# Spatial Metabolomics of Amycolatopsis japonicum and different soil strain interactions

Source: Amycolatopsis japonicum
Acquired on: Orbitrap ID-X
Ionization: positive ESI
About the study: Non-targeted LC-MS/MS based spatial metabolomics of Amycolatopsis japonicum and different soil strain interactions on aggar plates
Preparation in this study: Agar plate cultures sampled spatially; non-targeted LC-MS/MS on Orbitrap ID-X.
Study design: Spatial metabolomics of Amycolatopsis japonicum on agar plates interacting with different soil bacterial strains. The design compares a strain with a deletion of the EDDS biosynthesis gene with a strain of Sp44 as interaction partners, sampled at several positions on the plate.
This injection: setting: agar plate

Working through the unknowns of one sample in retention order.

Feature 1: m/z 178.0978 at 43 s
55.934 ... 31
56.049 ... 11 = C3H6N+
56.965 ... 13
58.065 ... 17 = C3H8N+
68.049 ... 7 = C4H6N+
72.937 ... 12
80.049 ... 23 = C5H6N+
81.044 ... 47 = C4H5N2+
82.053 ... 5
82.065 ... 10 = C5H8N+
84.044 ... 9 = C4H6NO+
84.080 ... 13 = C5H10N+
90.947 ... 13
91.054 ... 25 = C7H7+
92.049 ... 17 = C6H6N+
94.065 ... 9 = C6H8N+
95.060 ... 19 = C5H7N2+
98.060 ... 17 = C5H8NO+
106.065 ... 10 = C7H8N+
107.060 ... 100 = C6H7N2+
109.076 ... 33 = C6H9N2+
119.050 ... 8
119.060 ... 52 = C7H7N2+
120.056 ... 7 = C6H6N3+
121.076 ... 23 = C7H9N2+
133.064 ... 7
133.076 ... 27 = C8H9N2+
134.061 ... 8 = C8H8NO+
134.071 ... 20 = C7H8N3+
135.079 ... 16 = C7H9N3+•
136.087 ... 32 = C7H10N3+
148.087 ... 66 = C8H10N3+
149.071 ... 13 = C8H9N2O+
150.103 ... 13 = C8H12N3+
151.087 ... 7 = C8H11N2O+
178.098 ... 74 = C9H12N3O+ precursor
Assignment: Tentative composition C9H12N3O+.

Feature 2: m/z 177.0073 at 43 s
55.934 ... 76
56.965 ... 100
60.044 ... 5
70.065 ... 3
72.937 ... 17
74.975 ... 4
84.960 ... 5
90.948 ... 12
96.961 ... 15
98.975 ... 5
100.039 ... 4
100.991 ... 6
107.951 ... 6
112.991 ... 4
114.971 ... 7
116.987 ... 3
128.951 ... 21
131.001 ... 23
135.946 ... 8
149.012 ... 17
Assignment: Reads as inorganic or metal-containing ion.

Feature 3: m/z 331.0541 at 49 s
70.065 ... 11 = C4H8N+
72.044 ... 8 = C3H6NO+
83.060 ... 10 = C4H7N2+
84.044 ... 10 = C4H6NO+
84.080 ... 12 = C5H10N+
110.071 ... 5
111.055 ... 8 = C5H7N2O+
113.071 ... 16 = C5H9N2O+
114.002 ... 5
128.071 ... 9 = C6H10NO2+
141.065 ... 5
155.975 ... 10
156.066 ... 26 = C7H10NO3+
158.155 ... 6
159.077 ... 100 = C6H11N2O3+
173.092 ... 12 = C7H13N2O3+
174.077 ... 12
184.170 ... 6
213.123 ... 5
215.045 ... 6
Assignment: Tentative composition C10H16KN2O8+. Another ion of the same compound would help confirm this.

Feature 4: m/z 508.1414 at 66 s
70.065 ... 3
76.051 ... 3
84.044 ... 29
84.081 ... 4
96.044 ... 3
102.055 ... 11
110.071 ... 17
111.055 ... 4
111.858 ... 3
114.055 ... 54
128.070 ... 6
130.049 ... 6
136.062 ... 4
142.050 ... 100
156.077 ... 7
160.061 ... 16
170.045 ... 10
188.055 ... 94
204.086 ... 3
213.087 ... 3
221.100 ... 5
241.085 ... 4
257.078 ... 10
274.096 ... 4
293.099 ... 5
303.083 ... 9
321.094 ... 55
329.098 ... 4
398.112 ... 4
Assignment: Fragments with one fitting formula: 160.061 C6H10NO4+, 142.050 C6H8NO3+, 130.049 C5H8NO3+, 128.070 C6H10NO2+, 114.055 C5H8NO2+, 110.071 C5H8N3+, 102.055 C4H8NO2+, 84.044 C4H6NO+. Commonly read as 110.071 (histidine immonium), 84.044 (glutamate or glutamine fragment), though other structures fit. Formula: undetermined. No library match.

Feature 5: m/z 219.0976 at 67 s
55.054 ... 4 = C4H7+
56.049 ... 9 = C3H6N+
69.070 ... 4
70.065 ... 7 = C4H8N+
71.068 ... 3
72.081 ... 19 = C4H10N+
74.060 ... 4
84.044 ... 41 = C4H6NO+
84.081 ... 11 = C5H10N+
86.060 ... 5 = C4H8NO+
86.096 ... 100 = C5H12N+
90.055 ... 8 = C3H8NO2+
100.039 ... 4
102.055 ... 3
127.058 ... 4
127.095 ... 4
130.050 ... 6 = C5H8NO3+
155.090 ... 5
156.065 ... 4
172.977 ... 6
Assignment: C8H15N2O5+; most likely C8H14N2O5 as [M+H]+. No structure assigned. Class: Carboxylic acids and derivatives. This scan alone may not settle the call.

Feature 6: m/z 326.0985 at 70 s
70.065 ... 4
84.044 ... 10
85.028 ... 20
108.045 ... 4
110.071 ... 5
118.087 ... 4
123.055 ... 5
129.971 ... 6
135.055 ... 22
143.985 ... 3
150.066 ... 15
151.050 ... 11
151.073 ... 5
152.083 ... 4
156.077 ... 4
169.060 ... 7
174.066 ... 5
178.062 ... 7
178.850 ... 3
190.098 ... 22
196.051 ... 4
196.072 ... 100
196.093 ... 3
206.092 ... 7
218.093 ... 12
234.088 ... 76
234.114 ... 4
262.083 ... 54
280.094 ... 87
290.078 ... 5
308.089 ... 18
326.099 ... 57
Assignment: Losses from the precursor: CH2O2 + H2O to 262.083, C6H8O6 to 150.066. Fragments with one fitting formula: 169.060 C7H9N2O3+, 123.055 C6H7N2O+, 110.071 C5H8N3+, 85.028 C4H5O2+, 84.044 C4H6NO+. Formula: undetermined. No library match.

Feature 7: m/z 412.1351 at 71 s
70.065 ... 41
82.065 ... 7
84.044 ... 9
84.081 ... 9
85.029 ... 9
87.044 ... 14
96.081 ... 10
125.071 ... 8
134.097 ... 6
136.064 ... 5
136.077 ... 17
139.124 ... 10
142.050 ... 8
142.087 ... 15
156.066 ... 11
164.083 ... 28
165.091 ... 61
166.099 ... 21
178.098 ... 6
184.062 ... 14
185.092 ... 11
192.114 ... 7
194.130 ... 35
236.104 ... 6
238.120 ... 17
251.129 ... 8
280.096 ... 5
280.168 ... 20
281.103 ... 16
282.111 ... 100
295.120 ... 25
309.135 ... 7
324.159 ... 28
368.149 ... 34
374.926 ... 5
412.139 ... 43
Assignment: Fragments with one fitting formula: 142.050 C6H8NO3+, 125.071 C6H9N2O+, 96.081 C6H10N+, 87.044 C4H7O2+, 85.029 C4H5O2+, 84.081 C5H10N+, 84.044 C4H6NO+, 82.065 C5H8N+, 70.065 C4H8N+. Commonly read as 70.065 (proline immonium), though other structures fit. Formula: undetermined. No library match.

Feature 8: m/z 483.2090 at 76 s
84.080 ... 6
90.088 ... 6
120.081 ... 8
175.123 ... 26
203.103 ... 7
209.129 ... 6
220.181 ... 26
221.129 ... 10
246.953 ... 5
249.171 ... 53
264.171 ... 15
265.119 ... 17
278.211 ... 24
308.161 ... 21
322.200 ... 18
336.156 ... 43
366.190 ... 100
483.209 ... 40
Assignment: Fragments with one fitting formula: 120.081 C8H10N+, 84.080 C5H10N+. Formula candidates: C21H31N4O9+ 0.21. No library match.

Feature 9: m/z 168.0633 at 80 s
53.039 ... 13 = C4H5+
54.034 ... 8 = C3H4N+
56.049 ... 25 = C3H6N+
67.054 ... 25 = C5H7+
67.935 ... 9
68.049 ... 6 = C4H6N+
68.962 ... 9
70.065 ... 11 = C4H8N+
79.054 ... 9 = C6H7+
80.049 ... 8 = C5H6N+
80.945 ... 16
81.045 ... 49
84.044 ... 12 = C4H6NO+
86.973 ... 6
94.029 ... 15 = C5H4NO+
94.065 ... 81 = C6H8N+
95.049 ... 10 = C6H7O+
95.060 ... 6
96.044 ... 9 = C5H6NO+
98.060 ... 7 = C5H8NO+
98.956 ... 17
104.050 ... 9 = C7H6N+
106.065 ... 7 = C7H8N+
112.040 ... 7 = C5H6NO2+
112.076 ... 11 = C6H10NO+
116.966 ... 30
122.060 ... 47 = C7H8NO+
122.070 ... 8
126.055 ... 5 = C6H8NO2+
126.111 ... 9
132.081 ... 100
139.982 ... 8
140.034 ... 26 = C6H6NO3+
140.071 ... 21 = C7H10NO2+
150.055 ... 16 = C8H8NO2+
168.066 ... 51 = C8H10NO3+ precursor
Assignment: C8H10NO3+; most likely C8H9NO3 as [M+H]+. No structure assigned.

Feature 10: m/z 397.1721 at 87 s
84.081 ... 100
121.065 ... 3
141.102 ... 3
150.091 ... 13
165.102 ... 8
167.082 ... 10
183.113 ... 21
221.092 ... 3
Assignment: Fragments with one fitting formula: 167.082 C8H11N2O2+, 165.102 C9H13N2O+, 150.091 C9H12NO+, 84.081 C5H10N+. Commonly read as 84.081 (lysine or pipecolate immonium), though other structures fit. Formula candidates: C17H25N4O7+ 0.40. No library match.

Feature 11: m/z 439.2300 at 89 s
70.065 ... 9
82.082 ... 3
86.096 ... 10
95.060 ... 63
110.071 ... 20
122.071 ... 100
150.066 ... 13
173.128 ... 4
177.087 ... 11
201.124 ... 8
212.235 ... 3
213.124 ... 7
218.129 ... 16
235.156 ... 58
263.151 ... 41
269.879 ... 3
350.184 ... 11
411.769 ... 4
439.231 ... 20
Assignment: Fragments with one fitting formula: 122.071 C6H8N3+, 110.071 C5H8N3+, 95.060 C5H7N2+, 86.096 C5H12N+, 70.065 C4H8N+. Commonly read as 110.071 (histidine immonium), though other structures fit. Formula candidates: C19H31N6O6+ 0.17. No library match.

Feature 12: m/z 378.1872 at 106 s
72.081 ... 90 = C4H10N+
74.060 ... 17 = C3H8NO+
83.910 ... 3
84.044 ... 79 = C4H6NO+
84.081 ... 5 = C5H10N+
85.028 ... 4 = C4H5O2+
86.096 ... 5 = C5H12N+
102.055 ... 100 = C4H8NO2+
114.055 ... 7 = C5H8NO2+
118.086 ... 36 = C5H12NO2+
126.091 ... 6 = C7H12NO+
130.050 ... 4
132.066 ... 16 = C5H10NO3+
134.096 ... 4
155.118 ... 5 = C8H15N2O+
160.061 ... 6 = C6H10NO4+
173.128 ... 4
197.092 ... 13 = C9H13N2O3+
201.122 ... 10 = C9H17N2O3+
203.129 ... 4
203.820 ... 4
213.125 ... 7
215.104 ... 6
233.115 ... 5
243.098 ... 8
249.084 ... 7
259.129 ... 21 = C11H19N2O5+
261.109 ... 8
314.171 ... 4 = C14H24N3O5+
Assignment: Tentative composition C15H28N3O8+. Another ion of the same compound would help confirm this.

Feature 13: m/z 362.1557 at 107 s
70.065 ... 4
72.080 ... 4 = C4H10N+
84.044 ... 4
86.096 ... 50 = C5H12N+
88.039 ... 7 = C3H6NO2+
138.091 ... 5 = C8H12NO+
141.102 ... 9 = C7H13N2O+
156.102 ... 9 = C8H14NO2+
183.113 ... 12 = C9H15N2O2+
184.097 ... 3
201.123 ... 100 = C9H17N2O3+
229.118 ... 3
Assignment: [M+H]+ of C14H23N3O8; a weak lead is Asp-Leu-Asp, CC(C)CC(NC(=O)C(N)CC(=O)O)C(=O)NC(CC(=O)O)C(=O)O or something close to it. Class: Peptidomimetics.
Structure candidates for C14H23N3O8 [M+H]+, most likely first: Asp-Ile-Asp, CCC(C)C(NC(=O)C(N)CC(=O)O)C(=O)NC(CC(=O)O)C(=O)O: 0.10 | Asp-Leu-Asp, CC(C)CC(NC(=O)C(N)CC(=O)O)C(=O)NC(CC(=O)O)C(=O)O: 0.08 | CC(C)CC(NC(=O)CC(N)C(=O)O)C(=O)NC(CC(=O)O)C(=O)O (in silico): 0.04 | none of these: 0.78

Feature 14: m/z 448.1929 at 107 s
84.044 ... 4 = C4H6NO+
96.080 ... 7 = C6H10N+
97.089 ... 5
110.071 ... 4 = C5H8N3+
127.086 ... 6 = C6H11N2O+
130.050 ... 3
134.096 ... 6 = C9H12N+
155.118 ... 100 = C8H15N2O+
178.086 ... 3
255.134 ... 6 = C12H19N2O4+
265.119 ... 5 = C13H17N2O4+
283.129 ... 20 = C13H19N2O5+
301.139 ... 63 = C13H21N2O6+
Assignment: Tentative composition C18H30N3O10+.

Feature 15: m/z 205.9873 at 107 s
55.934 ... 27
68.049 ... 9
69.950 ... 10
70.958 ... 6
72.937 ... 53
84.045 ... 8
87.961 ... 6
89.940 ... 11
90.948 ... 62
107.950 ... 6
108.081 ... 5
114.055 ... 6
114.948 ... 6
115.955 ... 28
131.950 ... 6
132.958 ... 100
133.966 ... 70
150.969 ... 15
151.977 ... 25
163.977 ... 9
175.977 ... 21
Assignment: Reads as inorganic or metal-containing ion.

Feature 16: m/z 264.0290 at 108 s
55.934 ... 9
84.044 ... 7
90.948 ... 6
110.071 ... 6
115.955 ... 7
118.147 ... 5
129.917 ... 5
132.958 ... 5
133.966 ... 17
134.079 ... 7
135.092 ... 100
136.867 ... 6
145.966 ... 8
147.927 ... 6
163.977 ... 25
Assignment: Fragments with one fitting formula: 110.071 C5H8N3+, 84.044 C4H6NO+. Formula: undetermined. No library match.
